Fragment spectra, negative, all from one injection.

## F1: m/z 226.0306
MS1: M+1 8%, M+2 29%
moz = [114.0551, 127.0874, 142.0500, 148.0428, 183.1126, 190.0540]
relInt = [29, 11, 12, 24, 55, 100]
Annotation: Ion formula C7H13ClNO3S-; adduct and structure open. This ion alone may not settle the call. Observed at 3.3 min. CE 40.

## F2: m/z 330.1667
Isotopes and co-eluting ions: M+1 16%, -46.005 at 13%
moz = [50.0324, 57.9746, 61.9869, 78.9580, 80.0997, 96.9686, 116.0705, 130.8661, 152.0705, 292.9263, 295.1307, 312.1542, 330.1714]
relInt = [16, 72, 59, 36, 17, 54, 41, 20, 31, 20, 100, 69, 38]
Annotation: Losses from the precursor: H2O to 312.1542. Observed at 3.3 min. CE 40.

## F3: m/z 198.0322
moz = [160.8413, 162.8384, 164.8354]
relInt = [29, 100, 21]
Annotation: Reads as inorganic or metal-containing ion. The spectrum may be mixed. Observed at 3.7 min. CE 40.

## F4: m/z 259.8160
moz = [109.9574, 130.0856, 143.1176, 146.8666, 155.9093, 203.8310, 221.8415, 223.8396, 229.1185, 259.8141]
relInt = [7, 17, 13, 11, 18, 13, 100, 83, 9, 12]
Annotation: Reads as inorganic or metal-containing ion. Observed at 4.0 min. CE 40.

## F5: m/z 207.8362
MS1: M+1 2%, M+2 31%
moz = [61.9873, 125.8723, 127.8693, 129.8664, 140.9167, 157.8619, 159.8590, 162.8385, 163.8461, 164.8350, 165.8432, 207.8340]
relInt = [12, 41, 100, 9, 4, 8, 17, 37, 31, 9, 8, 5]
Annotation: Reads as inorganic or metal-containing ion. Observed at 4.1 min. CE 40.

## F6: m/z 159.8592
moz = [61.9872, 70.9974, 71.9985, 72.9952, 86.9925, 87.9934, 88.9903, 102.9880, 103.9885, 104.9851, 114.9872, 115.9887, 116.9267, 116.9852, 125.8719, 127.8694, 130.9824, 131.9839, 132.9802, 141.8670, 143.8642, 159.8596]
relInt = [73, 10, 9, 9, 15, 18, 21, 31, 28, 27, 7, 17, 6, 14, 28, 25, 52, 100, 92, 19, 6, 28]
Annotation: Reads as inorganic or metal-containing ion. The spectrum may be mixed. Observed at 4.7 min. CE 40.

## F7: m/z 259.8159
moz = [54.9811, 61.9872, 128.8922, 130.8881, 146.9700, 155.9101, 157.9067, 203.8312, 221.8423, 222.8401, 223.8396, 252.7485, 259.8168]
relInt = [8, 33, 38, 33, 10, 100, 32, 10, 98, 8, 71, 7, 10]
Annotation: Reads as inorganic or metal-containing ion. Observed at 5.4 min. CE 40.

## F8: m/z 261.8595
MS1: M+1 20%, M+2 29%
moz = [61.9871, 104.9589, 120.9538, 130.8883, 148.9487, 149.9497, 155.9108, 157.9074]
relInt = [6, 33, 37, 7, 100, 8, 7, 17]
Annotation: Reads as inorganic or metal-containing ion. Observed at 5.7 min. CE 40.

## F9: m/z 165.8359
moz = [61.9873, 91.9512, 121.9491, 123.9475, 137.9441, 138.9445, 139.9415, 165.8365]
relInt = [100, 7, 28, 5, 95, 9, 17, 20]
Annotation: Reads as inorganic or metal-containing ion. The spectrum may be mixed. Observed at 5.8 min. CE 40.

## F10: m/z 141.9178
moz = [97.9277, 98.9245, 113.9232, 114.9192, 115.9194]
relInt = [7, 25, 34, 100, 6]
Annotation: Reads as inorganic or metal-containing ion. Observed at 6.0 min. CE 40.

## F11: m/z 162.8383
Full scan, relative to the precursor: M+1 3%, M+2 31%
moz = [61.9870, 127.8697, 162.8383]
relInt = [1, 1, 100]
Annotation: Reads as inorganic or metal-containing ion. This scan alone may not settle the call. Observed at 6.0 min. CE 40.

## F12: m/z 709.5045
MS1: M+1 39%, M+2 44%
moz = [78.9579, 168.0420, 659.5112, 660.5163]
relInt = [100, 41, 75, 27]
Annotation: Tentative formulas, best first: C37H75ClN2O6P- 0.29. Observed at 6.3 min. CE 40.

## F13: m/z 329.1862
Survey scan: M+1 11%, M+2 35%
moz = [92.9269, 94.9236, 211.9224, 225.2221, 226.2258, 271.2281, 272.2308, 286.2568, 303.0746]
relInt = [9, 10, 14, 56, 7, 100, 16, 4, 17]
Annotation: Ion formula C16H31ClNaO3-; adduct and structure open. This ion alone may not settle the call. Observed at 6.4 min. CE 40.

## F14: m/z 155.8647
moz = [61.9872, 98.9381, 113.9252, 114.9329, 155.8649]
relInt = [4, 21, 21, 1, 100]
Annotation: Reads as inorganic or metal-containing ion. Observed at 6.4 min. CE 40.

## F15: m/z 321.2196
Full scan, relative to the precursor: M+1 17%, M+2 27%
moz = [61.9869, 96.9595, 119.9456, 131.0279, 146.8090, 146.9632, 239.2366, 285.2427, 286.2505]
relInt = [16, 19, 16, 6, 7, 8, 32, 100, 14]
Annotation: Ion formula C17H34ClO3-; adduct and structure open. This ion alone may not settle the call. Observed at 6.4 min. CE 40.

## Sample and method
Organism: Homo sapiens
Acquired on: Thermo Q Exactive HF-X Orbitrap
Run details: method: negative ion mode; strain: SNU-668 Erastin-resistant; genotype: ESRP1 knockdown (shRNA); material: gastric cancer cells; sample source: siESRP1_1; treatment: Knockout
Dataset: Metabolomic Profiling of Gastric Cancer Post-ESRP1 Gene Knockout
